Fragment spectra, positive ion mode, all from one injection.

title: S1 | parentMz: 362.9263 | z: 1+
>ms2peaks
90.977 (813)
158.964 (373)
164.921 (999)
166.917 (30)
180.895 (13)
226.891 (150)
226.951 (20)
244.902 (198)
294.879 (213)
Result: Likely inorganic or metal-containing ion. Confidence 0.80. Retention time: 111 s.

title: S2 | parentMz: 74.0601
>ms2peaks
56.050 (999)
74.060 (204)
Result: Likely formula C3H7NO ([M+H]+, ion C3H8NO+). This scan alone may not settle the call. Confidence 0.89. Retention time: 111 s.
Fragment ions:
- 56.050 C3H6N+ (loss of H2O)
- 74.060 C3H8NO+ (precursor)
Structure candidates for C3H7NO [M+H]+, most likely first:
- Aminoacetone, CC(=O)CN 37%
- Acetone oxime, CC(C)=NO 6%
- N-Methylacetamide, CNC(C)=O 3%
- 3-Aminopropanal, NCCC=O 3%
- other 51%

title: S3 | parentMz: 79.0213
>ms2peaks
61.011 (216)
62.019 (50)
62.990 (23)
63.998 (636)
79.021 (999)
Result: C2H6OS, seen as [M+H]+; assigned to Dimethyl sulfoxide, C[S+](C)[O-]. Confidence 0.90. Retention time: 111 s.
Fragment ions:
- 61.011 C2H5S+ (loss of H2O)
- 79.021 C2H7OS+ (precursor)
Structure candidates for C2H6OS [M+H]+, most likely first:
- Dimethyl sulfoxide, C[S+](C)[O-] 90%
- other 10%

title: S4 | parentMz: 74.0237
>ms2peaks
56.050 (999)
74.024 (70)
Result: The ion is C2H4NO2+. Possibly formed in the source. Some main peaks are unassigned, so the spectrum may be mixed. Retention time: 111 s.

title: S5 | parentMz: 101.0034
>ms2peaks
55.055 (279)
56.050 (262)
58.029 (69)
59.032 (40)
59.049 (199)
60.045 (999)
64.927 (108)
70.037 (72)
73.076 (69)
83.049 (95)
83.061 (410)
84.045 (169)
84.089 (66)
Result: The ion is C2H6NaOS+. Another ion of the same compound would help confirm this. Retention time: 112 s.

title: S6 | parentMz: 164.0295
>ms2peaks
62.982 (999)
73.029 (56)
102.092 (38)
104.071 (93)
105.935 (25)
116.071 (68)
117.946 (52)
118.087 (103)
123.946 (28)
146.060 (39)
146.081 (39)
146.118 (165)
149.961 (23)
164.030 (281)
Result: No confident formula. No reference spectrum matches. Retention time: 113 s.

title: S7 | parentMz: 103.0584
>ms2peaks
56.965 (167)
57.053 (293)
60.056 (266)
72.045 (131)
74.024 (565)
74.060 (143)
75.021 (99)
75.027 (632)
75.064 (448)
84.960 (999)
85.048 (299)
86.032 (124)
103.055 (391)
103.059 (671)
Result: The ion is C4H8NO2+. The selected precursor is its M+1 isotope peak. Retention time: 114 s.

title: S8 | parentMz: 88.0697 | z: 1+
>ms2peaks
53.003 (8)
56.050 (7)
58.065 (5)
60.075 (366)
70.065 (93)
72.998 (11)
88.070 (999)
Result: Precursor loses CO to 60.075. No confident formula. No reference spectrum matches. Retention time: 115 s.

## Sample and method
Instrument: Q Exactive HF
Preparation in this study: 1 L river water, solid-phase extraction on HLB disks, eluted with organic solvents, dried and resuspended in acetonitrile/water 10:90. LC-HRMS on Q Exactive HF, positive mode.
Setting: river, Luxembourg monitoring
Material: river surface water
Method: LC-HRMS Q Exactive HF, positive mode
Extract: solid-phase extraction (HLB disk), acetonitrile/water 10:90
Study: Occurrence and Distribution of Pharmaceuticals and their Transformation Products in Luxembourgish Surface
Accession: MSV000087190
